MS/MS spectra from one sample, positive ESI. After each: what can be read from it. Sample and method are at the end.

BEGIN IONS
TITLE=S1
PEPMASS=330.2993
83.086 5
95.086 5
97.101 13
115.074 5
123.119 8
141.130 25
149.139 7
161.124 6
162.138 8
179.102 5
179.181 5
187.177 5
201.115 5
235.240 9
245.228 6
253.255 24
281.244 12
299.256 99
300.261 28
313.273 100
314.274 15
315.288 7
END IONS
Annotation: Likely formula C19H36O3 ([M+NH4]+, ion C19H40NO3+). Observed at 596 s.

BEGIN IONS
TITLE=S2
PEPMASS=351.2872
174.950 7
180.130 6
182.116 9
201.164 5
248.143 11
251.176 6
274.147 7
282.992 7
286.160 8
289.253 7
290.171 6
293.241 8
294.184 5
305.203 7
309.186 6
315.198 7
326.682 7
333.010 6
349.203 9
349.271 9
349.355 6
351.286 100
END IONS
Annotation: Composition C20H40NaO3+; not identified further. This ion alone may not settle the call. Observed at 608 s.

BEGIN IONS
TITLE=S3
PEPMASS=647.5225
333.251 3
333.761 4
334.267 10 C25H34+•
334.761 5
335.256 100 C19H36NaO3+
336.260 15
337.270 17 C19H38NaO3+
END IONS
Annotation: Ion formula probably C38H72NaO6+. Observed at 595 s.

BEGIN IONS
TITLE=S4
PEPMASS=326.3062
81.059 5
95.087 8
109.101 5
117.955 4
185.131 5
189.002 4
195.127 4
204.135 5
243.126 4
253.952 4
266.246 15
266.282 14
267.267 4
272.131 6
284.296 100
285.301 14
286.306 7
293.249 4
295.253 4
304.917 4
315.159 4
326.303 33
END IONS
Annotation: Precursor loses C2H2O to 284.296. By mass alone: 109.101 C8H13+. No formula scored well. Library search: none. Observed at 597 s.

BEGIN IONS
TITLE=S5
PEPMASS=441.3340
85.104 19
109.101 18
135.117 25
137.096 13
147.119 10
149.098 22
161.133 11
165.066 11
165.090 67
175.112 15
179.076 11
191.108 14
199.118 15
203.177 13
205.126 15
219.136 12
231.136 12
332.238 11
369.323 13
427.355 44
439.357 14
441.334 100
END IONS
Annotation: By mass alone: 135.117 C10H15+, 109.101 C8H13+. No formula scored well. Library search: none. Observed at 602 s.

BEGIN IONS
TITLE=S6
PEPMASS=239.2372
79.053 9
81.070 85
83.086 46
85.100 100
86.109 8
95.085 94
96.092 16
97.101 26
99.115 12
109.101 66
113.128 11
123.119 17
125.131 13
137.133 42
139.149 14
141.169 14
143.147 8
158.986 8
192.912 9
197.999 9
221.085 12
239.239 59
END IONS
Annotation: By mass alone: 139.149 C10H19+, 137.133 C10H17+, 109.101 C8H13+, 97.101 C7H13+, 95.085 C7H11+, 81.070 C6H9+. No formula scored well. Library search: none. Observed at 603 s.

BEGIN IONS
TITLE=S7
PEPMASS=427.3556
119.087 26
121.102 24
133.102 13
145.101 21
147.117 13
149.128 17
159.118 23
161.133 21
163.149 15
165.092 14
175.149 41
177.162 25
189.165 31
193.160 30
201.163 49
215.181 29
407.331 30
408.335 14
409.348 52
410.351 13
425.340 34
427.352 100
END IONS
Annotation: By mass alone: 161.133 C12H17+, 147.117 C11H15+, 145.101 C11H13+, 133.102 C10H13+, 121.102 C9H13+. No formula scored well. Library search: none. Observed at 608 s.

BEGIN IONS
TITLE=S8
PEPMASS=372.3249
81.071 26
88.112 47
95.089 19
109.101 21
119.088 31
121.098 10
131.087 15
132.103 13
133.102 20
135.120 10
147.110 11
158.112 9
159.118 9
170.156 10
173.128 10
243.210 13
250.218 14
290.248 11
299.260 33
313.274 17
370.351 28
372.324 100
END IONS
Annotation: By mass alone: 121.098 C4H13N2O2+, 109.101 C8H13+, 88.112 C5H14N+. No formula scored well. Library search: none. Observed at 597 s.

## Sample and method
Organism or sample type: Mus musculus
Mass spectrometer: Bruker impact HD (Q-TOF)
Time: embryonic day 17.5
Material: cecum
Data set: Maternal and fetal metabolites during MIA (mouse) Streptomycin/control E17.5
